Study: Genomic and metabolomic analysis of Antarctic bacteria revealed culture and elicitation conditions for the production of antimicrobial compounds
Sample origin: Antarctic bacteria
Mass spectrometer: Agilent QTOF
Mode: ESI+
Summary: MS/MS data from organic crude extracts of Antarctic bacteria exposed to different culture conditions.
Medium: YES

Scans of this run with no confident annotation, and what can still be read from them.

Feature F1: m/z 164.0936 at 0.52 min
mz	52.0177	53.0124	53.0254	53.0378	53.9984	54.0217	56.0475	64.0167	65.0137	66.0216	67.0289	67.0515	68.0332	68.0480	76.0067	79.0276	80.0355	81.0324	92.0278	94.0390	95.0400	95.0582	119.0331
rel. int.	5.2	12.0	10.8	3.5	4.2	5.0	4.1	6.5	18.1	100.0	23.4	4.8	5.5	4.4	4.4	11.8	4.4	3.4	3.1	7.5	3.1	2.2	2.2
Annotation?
[M+H]+ of C7H9N5, probably 6-dimethylaminopurine, CN(C)c1ncnc2nc[nH]c12. (p = 0.86).
Assigned peaks: 52.0177 C3H2N+ (loss of C4H8N4) | 53.0124 C2HN2+ (loss of C5H9N3) | 64.0167 C4H2N+ (loss of C3H8N4) | 65.0137 C3HN2+ (loss of C4H9N3) | 67.0289 C3H3N2+ (loss of C4H7N3) | 68.0480 C4H6N+ (loss of C3H4N4) | 79.0276 C4H3N2+ (loss of C3H7N3) | 94.0390 C4H4N3+ (loss of C3H6N2)
Possible structures for C7H9N5 [M+H]+ (probability): 6-dimethylaminopurine, CN(C)c1ncnc2nc[nH]c12, p=0.86 | other, p=0.14

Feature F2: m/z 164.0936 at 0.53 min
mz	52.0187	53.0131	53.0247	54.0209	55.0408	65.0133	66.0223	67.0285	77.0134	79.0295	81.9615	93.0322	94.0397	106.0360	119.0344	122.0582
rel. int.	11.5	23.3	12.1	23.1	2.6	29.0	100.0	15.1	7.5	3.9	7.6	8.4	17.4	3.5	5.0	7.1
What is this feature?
[M+H]+ of C7H9N5, probably 6-dimethylaminopurine, CN(C)c1ncnc2nc[nH]c12. (p = 0.87).
Assigned peaks: 52.0187 C3H2N+ (loss of C4H8N4) | 53.0131 C2HN2+ (loss of C5H9N3) | 65.0133 C3HN2+ (loss of C4H9N3) | 77.0134 C4HN2+ (loss of C3H9N3) | 94.0397 C4H4N3+ (loss of C3H6N2) | 119.0344 C5H3N4+ (loss of C2H7N)
Possible structures for C7H9N5 [M+H]+ (probability): 6-dimethylaminopurine, CN(C)c1ncnc2nc[nH]c12, p=0.87 | other, p=0.13

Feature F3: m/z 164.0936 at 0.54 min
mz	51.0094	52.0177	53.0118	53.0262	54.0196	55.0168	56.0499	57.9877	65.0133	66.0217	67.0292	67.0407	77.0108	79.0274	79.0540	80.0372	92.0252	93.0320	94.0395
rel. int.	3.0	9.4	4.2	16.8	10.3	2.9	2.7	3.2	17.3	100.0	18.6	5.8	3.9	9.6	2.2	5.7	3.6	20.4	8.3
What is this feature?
[M+H]+ of C7H9N5, probably 6-dimethylaminopurine, CN(C)c1ncnc2nc[nH]c12. (p = 0.88).
Assigned peaks: 52.0177 C3H2N+ (loss of C4H8N4) | 53.0118 C2HN2+ (loss of C5H9N3) | 65.0133 C3HN2+ (loss of C4H9N3) | 67.0292 C3H3N2+ (loss of C4H7N3) | 79.0274 C4H3N2+ (loss of C3H7N3) | 94.0395 C4H4N3+ (loss of C3H6N2)
Possible structures for C7H9N5 [M+H]+ (probability): 6-dimethylaminopurine, CN(C)c1ncnc2nc[nH]c12, p=0.88 | other, p=0.12

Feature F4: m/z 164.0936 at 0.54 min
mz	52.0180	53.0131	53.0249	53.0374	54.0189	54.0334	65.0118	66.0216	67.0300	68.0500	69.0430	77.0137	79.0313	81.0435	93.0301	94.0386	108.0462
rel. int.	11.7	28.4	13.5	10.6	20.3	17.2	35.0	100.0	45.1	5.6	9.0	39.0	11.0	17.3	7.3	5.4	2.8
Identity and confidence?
[M+H]+ of C7H9N5, probably 6-dimethylaminopurine, CN(C)c1ncnc2nc[nH]c12. (p = 0.86).
Assigned peaks: 52.0180 C3H2N+ (loss of C4H8N4) | 53.0131 C2HN2+ (loss of C5H9N3) | 53.0374 C4H5+ (loss of C3H5N5) | 54.0334 C3H4N+ (loss of C4H6N4) | 65.0118 C3HN2+ (loss of C4H9N3) | 67.0300 C3H3N2+ (loss of C4H7N3) | 68.0500 C4H6N+ (loss of C3H4N4) | 69.0430 C3H5N2+ (loss of C4H5N3) | 77.0137 C4HN2+ (loss of C3H9N3) | 81.0435 C4H5N2+ (loss of C3H5N3) | 94.0386 C4H4N3+ (loss of C3H6N2)
Possible structures for C7H9N5 [M+H]+ (probability): 6-dimethylaminopurine, CN(C)c1ncnc2nc[nH]c12, p=0.86 | other, p=0.14

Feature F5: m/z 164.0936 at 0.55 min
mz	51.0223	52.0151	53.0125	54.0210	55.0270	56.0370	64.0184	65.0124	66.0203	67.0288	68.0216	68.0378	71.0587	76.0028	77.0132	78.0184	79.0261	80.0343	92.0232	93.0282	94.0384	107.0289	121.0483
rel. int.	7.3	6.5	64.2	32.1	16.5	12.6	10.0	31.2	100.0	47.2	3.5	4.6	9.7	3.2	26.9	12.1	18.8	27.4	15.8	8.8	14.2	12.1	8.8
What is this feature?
[M+H]+ of C7H9N5, probably 6-dimethylaminopurine, CN(C)c1ncnc2nc[nH]c12. (p = 0.86).
Assigned peaks: 51.0223 C4H3+ (loss of C3H7N5) | 53.0125 C2HN2+ (loss of C5H9N3) | 64.0184 C4H2N+ (loss of C3H8N4) | 65.0124 C3HN2+ (loss of C4H9N3) | 67.0288 C3H3N2+ (loss of C4H7N3) | 71.0587 C3H7N2+ (loss of C4H3N3) | 77.0132 C4HN2+ (loss of C3H9N3) | 92.0232 C4H2N3+ (loss of C3H8N2) | 94.0384 C4H4N3+ (loss of C3H6N2)
Possible structures for C7H9N5 [M+H]+ (probability): 6-dimethylaminopurine, CN(C)c1ncnc2nc[nH]c12, p=0.86 | other, p=0.14

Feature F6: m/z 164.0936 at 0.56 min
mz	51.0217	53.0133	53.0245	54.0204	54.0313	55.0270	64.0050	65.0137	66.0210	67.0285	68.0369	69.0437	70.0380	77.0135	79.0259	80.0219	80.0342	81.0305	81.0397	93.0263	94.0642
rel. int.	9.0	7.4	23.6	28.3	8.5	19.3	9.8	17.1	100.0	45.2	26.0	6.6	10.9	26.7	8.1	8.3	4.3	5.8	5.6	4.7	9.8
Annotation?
Tentatively 6-dimethylaminopurine, CN(C)c1ncnc2nc[nH]c12 (C7H9N5, [M+H]+). (p = 0.69).
Assigned peaks: 51.0217 C4H3+ (loss of C3H7N5) | 53.0133 C2HN2+ (loss of C5H9N3) | 65.0137 C3HN2+ (loss of C4H9N3) | 67.0285 C3H3N2+ (loss of C4H7N3) | 69.0437 C3H5N2+ (loss of C4H5N3) | 77.0135 C4HN2+ (loss of C3H9N3)
Possible structures for C7H9N5 [M+H]+ (probability): 6-dimethylaminopurine, CN(C)c1ncnc2nc[nH]c12, p=0.69 | N,N-dimethylpurin-4-amine, CN(C)C12N=CN=CC1=NC=N2, p=0.04 | other, p=0.27

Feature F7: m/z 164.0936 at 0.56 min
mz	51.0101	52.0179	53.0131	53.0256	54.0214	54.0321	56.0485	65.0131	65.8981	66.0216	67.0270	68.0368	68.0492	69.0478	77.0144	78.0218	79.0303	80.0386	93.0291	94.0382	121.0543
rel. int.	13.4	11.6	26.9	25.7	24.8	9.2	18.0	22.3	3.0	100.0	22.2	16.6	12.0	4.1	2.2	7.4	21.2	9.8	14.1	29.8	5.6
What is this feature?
[M+H]+ of C7H9N5, probably 6-dimethylaminopurine, CN(C)c1ncnc2nc[nH]c12. (p = 0.86).
Assigned peaks: 52.0179 C3H2N+ (loss of C4H8N4) | 53.0131 C2HN2+ (loss of C5H9N3) | 54.0321 C3H4N+ (loss of C4H6N4) | 56.0485 C3H6N+ (loss of C4H4N4) | 65.0131 C3HN2+ (loss of C4H9N3) | 68.0492 C4H6N+ (loss of C3H4N4) | 79.0303 C4H3N2+ (loss of C3H7N3) | 94.0382 C4H4N3+ (loss of C3H6N2)
Possible structures for C7H9N5 [M+H]+ (probability): 6-dimethylaminopurine, CN(C)c1ncnc2nc[nH]c12, p=0.86 | other, p=0.14

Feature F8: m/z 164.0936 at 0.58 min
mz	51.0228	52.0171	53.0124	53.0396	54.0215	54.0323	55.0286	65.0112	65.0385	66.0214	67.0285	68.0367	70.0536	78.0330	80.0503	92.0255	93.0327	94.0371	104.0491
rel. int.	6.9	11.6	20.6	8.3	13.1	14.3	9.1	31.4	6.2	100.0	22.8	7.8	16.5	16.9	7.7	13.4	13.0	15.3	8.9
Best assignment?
[M+H]+ of C7H9N5, probably 6-dimethylaminopurine, CN(C)c1ncnc2nc[nH]c12. (p = 0.84).
Assigned peaks: 51.0228 C4H3+ (loss of C3H7N5) | 52.0171 C3H2N+ (loss of C4H8N4) | 53.0124 C2HN2+ (loss of C5H9N3) | 53.0396 C4H5+ (loss of C3H5N5) | 54.0323 C3H4N+ (loss of C4H6N4) | 55.0286 C2H3N2+ (loss of C5H7N3) | 67.0285 C3H3N2+ (loss of C4H7N3) | 78.0330 C5H4N+ (loss of C2H6N4) | 80.0503 C5H6N+ (loss of C2H4N4) | 92.0255 C4H2N3+ (loss of C3H8N2)
Possible structures for C7H9N5 [M+H]+ (probability): 6-dimethylaminopurine, CN(C)c1ncnc2nc[nH]c12, p=0.84 | other, p=0.16

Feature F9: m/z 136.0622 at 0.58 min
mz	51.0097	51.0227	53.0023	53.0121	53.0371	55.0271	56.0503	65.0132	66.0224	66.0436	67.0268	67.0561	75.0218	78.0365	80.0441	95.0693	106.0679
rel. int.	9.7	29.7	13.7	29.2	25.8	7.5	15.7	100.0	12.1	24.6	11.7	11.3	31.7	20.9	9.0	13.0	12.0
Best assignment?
Tentative composition C5H6N5+. May be an in-source fragment. (p = 0.59).
Assigned peaks: 53.0121 C2HN2+ (loss of C3H5N3) | 65.0132 C3HN2+ (loss of C2H5N3)

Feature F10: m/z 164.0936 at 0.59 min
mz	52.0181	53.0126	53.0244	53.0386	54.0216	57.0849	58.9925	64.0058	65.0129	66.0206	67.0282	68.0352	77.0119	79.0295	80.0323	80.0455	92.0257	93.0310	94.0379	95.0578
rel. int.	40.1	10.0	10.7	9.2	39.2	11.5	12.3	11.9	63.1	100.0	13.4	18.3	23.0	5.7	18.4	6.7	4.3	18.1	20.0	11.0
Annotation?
[M+H]+ of C7H9N5, probably 6-dimethylaminopurine, CN(C)c1ncnc2nc[nH]c12. (p = 0.86).
Assigned peaks: 52.0181 C3H2N+ (loss of C4H8N4) | 53.0126 C2HN2+ (loss of C5H9N3) | 53.0386 C4H5+ (loss of C3H5N5) | 65.0129 C3HN2+ (loss of C4H9N3) | 67.0282 C3H3N2+ (loss of C4H7N3) | 77.0119 C4HN2+ (loss of C3H9N3) | 79.0295 C4H3N2+ (loss of C3H7N3)
Possible structures for C7H9N5 [M+H]+ (probability): 6-dimethylaminopurine, CN(C)c1ncnc2nc[nH]c12, p=0.86 | other, p=0.14

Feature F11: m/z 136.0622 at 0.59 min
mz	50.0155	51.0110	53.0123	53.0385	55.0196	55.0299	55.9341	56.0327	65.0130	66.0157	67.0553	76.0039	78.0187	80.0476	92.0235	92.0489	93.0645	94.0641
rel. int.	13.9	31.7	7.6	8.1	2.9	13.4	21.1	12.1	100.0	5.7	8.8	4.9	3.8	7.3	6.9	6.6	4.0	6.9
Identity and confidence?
Composition C5H6N5+; not identified further. A better scan would help confirm this. (p = 0.92).
Assigned peaks: 53.0123 C2HN2+ (loss of C3H5N3) | 55.0299 C2H3N2+ (loss of C3H3N3) | 65.0130 C3HN2+ (loss of C2H5N3) | 92.0235 C4H2N3+ (loss of CH4N2)

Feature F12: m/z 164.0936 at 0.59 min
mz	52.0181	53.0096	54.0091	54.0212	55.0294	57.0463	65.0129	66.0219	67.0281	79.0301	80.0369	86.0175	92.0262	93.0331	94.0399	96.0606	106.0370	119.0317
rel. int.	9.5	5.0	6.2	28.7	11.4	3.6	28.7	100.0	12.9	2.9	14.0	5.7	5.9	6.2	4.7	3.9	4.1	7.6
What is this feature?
[M+H]+ of C7H9N5, probably 6-dimethylaminopurine, CN(C)c1ncnc2nc[nH]c12. (p = 0.86).
Assigned peaks: 52.0181 C3H2N+ (loss of C4H8N4) | 55.0294 C2H3N2+ (loss of C5H7N3) | 65.0129 C3HN2+ (loss of C4H9N3) | 94.0399 C4H4N3+ (loss of C3H6N2)
Possible structures for C7H9N5 [M+H]+ (probability): 6-dimethylaminopurine, CN(C)c1ncnc2nc[nH]c12, p=0.86 | other, p=0.14

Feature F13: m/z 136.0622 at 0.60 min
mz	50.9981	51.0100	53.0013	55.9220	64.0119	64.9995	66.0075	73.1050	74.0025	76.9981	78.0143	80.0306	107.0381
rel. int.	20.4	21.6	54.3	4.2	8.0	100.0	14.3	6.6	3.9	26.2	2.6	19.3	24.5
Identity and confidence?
Tentative composition C5H6N5+. A better scan would help confirm this. Much of the strong signal is not assigned to this ion.

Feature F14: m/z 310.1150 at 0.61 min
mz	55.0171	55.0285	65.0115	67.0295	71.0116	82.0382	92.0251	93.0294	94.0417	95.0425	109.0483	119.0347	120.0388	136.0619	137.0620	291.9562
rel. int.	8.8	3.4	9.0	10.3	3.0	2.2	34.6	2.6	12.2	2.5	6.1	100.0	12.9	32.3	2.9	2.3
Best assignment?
Likely formula C12H15N5O5 ([M+H]+, ion C12H16N5O5+). (p = 0.85).
Assigned peaks: 55.0171 C3H3O+ | 67.0295 C3H3N2+ | 109.0483 C3H9O4+ | 136.0619 C5H6N5+ (loss of C7H10O5)
Possible structures for C12H15N5O5 [M+H]+ (probability): CC(=O)OCC1OC(n2cnc3c(N)ncnc32)C(O)C1O, p=0.26 | other, p=0.74

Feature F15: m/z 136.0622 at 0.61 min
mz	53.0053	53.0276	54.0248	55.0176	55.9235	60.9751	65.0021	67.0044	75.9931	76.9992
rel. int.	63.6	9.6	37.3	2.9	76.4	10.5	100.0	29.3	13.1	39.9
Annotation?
Composition C5H6N5+; not identified further. Much of the strong signal is not assigned to this ion.

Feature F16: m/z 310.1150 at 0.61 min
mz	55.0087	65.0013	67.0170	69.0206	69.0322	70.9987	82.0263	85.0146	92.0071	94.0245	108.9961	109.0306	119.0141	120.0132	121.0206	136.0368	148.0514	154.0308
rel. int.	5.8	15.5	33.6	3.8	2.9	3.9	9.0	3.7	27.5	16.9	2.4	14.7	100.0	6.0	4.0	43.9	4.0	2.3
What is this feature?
Tentative composition C12H16N5O5+. A better scan would help confirm this.
